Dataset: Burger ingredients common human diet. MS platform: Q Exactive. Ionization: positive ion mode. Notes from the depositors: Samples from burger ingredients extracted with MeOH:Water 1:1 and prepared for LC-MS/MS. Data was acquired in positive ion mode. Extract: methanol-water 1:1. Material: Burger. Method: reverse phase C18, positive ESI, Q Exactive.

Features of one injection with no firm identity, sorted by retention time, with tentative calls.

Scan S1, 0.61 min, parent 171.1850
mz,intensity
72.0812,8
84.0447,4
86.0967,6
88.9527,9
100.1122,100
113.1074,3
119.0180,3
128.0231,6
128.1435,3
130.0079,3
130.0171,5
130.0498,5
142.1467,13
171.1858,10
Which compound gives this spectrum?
Likely formula C10H22N2 ([M+H]+, ion C10H23N2+).
Assigned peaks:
72.0812 C4H10N+ (C6H13N lost)
86.0967 C5H12N+ (C5H11N lost)
100.1122 C6H14N+ (C4H9N lost)
171.1858 C10H23N2+ (precursor)

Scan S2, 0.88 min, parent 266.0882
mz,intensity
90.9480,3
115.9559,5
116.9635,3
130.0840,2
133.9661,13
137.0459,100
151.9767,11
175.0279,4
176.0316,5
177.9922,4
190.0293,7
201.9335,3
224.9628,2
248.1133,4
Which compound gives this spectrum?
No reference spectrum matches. No formula scored well. Precursor loses C5H7NO3 to 137.0459. By mass alone: 137.0459 C5H5N4O+.

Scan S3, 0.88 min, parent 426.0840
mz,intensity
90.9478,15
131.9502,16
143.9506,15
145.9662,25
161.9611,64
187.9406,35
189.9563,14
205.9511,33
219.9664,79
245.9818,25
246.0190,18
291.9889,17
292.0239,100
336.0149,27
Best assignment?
Reads as inorganic or metal-containing ion.
